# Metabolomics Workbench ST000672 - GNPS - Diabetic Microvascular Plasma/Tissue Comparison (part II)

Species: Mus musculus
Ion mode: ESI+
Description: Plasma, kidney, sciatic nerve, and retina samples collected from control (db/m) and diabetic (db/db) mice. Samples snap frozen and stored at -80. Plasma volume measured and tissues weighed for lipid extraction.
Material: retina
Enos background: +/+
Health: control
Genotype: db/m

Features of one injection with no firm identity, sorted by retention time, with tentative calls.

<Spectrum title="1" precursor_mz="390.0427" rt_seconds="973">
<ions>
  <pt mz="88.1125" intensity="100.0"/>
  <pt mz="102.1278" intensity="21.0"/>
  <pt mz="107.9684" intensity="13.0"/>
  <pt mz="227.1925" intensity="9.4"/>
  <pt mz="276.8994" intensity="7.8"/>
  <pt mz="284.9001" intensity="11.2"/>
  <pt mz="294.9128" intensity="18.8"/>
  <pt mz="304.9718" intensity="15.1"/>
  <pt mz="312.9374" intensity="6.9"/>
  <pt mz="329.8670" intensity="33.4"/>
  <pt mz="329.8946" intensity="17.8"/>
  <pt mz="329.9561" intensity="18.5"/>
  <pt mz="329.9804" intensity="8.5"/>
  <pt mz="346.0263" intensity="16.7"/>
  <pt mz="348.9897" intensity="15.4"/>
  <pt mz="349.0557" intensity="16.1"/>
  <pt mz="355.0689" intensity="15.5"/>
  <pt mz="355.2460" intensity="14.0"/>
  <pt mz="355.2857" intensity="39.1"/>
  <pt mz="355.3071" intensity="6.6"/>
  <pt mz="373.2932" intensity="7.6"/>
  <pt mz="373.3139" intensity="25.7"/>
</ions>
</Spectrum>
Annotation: Small ions: 102.1278 C6H16N+, 88.1125 C5H14N+. No formula scored well. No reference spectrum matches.

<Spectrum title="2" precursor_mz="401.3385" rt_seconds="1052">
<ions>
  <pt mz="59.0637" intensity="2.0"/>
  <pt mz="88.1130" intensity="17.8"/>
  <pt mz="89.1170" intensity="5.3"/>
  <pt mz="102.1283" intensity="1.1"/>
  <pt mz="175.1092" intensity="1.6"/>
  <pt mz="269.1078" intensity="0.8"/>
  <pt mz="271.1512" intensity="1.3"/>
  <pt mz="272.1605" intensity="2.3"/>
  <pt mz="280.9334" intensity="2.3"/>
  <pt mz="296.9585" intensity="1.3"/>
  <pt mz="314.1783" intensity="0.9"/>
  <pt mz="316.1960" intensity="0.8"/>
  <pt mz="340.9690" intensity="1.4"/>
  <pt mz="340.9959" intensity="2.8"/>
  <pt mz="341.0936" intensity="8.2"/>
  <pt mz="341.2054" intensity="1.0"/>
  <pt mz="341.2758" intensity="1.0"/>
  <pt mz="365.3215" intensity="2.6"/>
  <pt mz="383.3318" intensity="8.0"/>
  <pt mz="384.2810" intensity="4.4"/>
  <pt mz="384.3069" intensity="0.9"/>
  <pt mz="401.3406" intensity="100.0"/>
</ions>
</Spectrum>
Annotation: Small ions: 102.1283 C6H16N+, 88.1130 C5H14N+. No formula scored well. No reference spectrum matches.

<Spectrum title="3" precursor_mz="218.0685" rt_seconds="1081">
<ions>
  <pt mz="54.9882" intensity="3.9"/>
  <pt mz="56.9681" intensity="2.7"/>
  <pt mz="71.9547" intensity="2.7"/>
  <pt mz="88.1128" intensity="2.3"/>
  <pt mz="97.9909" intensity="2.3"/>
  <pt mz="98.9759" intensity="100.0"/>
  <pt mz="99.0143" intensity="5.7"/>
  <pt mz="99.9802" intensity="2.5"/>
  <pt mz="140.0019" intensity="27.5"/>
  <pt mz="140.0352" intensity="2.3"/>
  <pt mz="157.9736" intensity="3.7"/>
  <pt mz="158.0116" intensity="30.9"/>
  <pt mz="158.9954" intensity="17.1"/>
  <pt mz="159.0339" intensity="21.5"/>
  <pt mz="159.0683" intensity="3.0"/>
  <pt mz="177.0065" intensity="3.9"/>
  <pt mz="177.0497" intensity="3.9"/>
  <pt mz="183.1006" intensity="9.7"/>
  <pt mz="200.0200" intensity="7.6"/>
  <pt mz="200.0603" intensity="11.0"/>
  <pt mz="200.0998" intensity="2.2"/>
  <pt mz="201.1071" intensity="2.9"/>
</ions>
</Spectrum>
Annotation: Probably not a sample metabolite as such: calcium adduct ion, CaC7H16NO4+.

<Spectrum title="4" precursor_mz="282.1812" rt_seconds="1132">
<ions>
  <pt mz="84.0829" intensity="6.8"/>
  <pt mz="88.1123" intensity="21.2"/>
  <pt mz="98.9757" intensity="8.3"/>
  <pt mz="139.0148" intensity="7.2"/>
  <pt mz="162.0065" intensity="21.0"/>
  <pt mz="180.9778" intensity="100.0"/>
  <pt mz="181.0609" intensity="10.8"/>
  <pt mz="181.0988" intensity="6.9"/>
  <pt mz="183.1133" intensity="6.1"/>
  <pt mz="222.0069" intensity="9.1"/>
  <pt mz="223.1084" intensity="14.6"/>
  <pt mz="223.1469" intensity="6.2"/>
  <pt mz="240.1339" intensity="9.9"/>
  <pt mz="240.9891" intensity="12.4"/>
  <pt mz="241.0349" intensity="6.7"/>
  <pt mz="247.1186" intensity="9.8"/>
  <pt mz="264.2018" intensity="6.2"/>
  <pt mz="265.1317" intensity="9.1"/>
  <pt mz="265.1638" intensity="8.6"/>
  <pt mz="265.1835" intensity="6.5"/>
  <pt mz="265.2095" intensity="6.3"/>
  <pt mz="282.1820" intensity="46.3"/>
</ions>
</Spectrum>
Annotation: Losses from the precursor: C3H9N to 223.1084. Small ions: 88.1123 C5H14N+. No formula scored well. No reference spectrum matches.

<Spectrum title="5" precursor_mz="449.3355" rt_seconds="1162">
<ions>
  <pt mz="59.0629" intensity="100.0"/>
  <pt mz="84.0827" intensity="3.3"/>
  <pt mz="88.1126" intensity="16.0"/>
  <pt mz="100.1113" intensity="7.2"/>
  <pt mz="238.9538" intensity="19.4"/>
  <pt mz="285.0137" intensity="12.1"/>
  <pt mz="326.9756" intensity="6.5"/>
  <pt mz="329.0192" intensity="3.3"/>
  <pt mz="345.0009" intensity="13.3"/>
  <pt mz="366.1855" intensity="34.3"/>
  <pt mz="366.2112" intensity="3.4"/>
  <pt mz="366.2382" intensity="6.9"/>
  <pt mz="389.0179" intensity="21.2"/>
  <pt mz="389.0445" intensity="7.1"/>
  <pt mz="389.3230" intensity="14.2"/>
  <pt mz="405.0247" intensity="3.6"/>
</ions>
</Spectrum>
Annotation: Small ions: 100.1113 C6H14N+, 88.1126 C5H14N+. No formula scored well. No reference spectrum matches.

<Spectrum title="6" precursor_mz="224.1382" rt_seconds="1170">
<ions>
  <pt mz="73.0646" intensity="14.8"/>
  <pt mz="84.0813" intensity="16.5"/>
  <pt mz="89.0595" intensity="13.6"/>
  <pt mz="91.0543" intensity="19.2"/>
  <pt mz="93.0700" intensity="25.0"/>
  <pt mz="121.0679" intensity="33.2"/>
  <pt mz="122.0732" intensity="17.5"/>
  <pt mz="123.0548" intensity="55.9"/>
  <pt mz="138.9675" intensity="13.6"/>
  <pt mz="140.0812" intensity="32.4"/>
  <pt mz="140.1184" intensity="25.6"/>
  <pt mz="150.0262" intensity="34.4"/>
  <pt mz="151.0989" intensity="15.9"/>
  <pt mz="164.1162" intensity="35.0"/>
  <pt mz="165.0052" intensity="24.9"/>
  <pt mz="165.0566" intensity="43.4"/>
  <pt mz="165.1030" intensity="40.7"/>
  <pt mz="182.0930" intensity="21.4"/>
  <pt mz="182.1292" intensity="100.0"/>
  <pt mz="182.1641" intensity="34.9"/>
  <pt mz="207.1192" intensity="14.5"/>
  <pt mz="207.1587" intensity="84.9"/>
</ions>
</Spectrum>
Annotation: Losses from the precursor: C2H4O2 to 164.1162. Small ions: 93.0700 C7H9+, 91.0543 C7H7+, 89.0595 C4H9O2+, 84.0813 C5H10N+. No formula scored well. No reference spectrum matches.
